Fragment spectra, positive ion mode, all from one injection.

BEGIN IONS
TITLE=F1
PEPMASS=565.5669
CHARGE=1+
281.296 24 C18H37N2+
282.280 98 C18H36NO+
299.307 31 C18H39N2O+
309.328 23 C20H41N2+
310.311 100 C20H40NO+
327.338 28 C20H43N2O+
END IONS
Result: Tentatively N-[2-(hexadecanoylamino)ethyl]octadecanamide, CCCCCCCCCCCCCCCCCC(=O)NCCNC(=O)CCCCCCCCCCCCCCC or a related isomer (C36H72N2O2, [M+H]+). RT = 1393 s.
Possible structures for C36H72N2O2 [M+H]+ (probability): N-[2-(hexadecanoylamino)ethyl]octadecanamide, CCCCCCCCCCCCCCCCCC(=O)NCCNC(=O)CCCCCCCCCCCCCCC 43%; none of these 57%

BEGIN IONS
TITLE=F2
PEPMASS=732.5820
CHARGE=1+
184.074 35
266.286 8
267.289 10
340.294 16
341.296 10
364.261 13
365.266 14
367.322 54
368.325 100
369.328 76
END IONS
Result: Best ion formula, uncertain: C41H81NO7P+. The selected precursor is its M+2 isotope peak. RT = 1395 s

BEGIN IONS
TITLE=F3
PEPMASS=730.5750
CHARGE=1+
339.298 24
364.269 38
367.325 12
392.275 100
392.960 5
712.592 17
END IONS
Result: Composition C41H81NO7P+; not identified further. This scan alone may not settle the call. RT = 1402 s

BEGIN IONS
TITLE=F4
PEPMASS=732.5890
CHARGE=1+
184.074 8 C5H15NO4P+
336.327 15 C22H42NO+
339.291 37 C21H39O3+
340.294 69
341.297 33
367.322 19 C23H43O3+
368.325 30
369.328 26
393.297 10
591.574 100 C39H75O3+
END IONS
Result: Best ion formula, uncertain: C41H83NO7P+. RT = 1405 s

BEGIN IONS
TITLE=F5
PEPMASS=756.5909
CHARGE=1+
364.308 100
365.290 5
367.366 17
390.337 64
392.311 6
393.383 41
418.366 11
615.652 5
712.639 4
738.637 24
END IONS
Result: Best ion formula, uncertain: C43H83NO7P+. This scan alone may not settle the call. RT = 1405 s

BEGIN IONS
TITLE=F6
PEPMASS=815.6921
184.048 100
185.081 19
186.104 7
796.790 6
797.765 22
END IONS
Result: Best ion formula, uncertain: C47H94N2O6P+. The selected precursor is its M+2 isotope peak. RT = 1409 s

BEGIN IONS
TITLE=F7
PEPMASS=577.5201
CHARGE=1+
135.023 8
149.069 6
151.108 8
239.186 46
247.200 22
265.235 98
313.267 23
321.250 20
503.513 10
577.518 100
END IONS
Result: Composition C37H69O4+; not identified further. This scan alone may not settle the call. Some main peaks are unassigned, so the spectrum may be mixed. RT = 1411 s

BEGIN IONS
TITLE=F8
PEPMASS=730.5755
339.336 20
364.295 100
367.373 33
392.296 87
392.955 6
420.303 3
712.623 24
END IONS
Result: Composition C41H81NO7P+; not identified further. This scan alone may not settle the call. RT = 1413 s

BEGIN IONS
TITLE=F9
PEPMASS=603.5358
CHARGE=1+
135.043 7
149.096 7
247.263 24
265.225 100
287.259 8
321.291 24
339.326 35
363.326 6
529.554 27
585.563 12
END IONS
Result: Best ion formula, uncertain: C39H71O4+. Some main peaks are unassigned, so the spectrum may be mixed. RT = 1417 s

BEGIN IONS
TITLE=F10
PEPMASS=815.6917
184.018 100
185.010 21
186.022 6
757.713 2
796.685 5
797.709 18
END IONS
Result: Best ion formula, uncertain: C47H94N2O6P+. The selected precursor is its M+2 isotope peak. RT = 1419 s

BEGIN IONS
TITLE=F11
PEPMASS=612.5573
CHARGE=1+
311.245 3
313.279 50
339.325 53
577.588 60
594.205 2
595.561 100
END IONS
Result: Best ion formula, uncertain: C37H74NO5+. Some main peaks are unassigned, so the spectrum may be mixed. RT = 1421 s

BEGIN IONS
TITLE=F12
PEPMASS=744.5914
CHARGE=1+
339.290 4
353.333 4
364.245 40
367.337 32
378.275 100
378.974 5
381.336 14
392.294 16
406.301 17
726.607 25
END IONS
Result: Composition C42H83NO7P+; not identified further. This scan alone may not settle the call. RT = 1423 s

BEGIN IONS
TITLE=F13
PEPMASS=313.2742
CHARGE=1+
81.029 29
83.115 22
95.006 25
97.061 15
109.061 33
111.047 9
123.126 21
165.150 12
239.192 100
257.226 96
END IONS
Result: Best ion formula, uncertain: C19H37O3+. May be an in-source fragment. Some main peaks are unassigned, so the spectrum may be mixed. RT = 1424 s

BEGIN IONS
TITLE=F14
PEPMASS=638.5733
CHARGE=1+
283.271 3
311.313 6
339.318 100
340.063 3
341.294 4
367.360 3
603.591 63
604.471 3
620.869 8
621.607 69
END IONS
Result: Best ion formula, uncertain: C39H76NO5+. This scan alone may not settle the call. Some main peaks are unassigned, so the spectrum may be mixed. RT = 1425 s

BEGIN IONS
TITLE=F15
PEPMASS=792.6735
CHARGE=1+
252.270 13 C17H34N+
264.270 100 C18H34N+
265.273 12
282.280 13 C18H36NO+
614.627 4
630.622 2
END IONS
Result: Likely the lipid HexCer 42:2;O2 (C48H91NO8, [M+H-H2O]+). RT = 1425 s

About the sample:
Source: Homo sapiens
Mass spectrometer: LTQ Orbitrap Velos
Sample metadata: method: positive ion mode lipidomics, LC-MS/MS; genotype: empty vector control; strain: HEK293T cell line; material: cultured cells (lipid extract)
Project: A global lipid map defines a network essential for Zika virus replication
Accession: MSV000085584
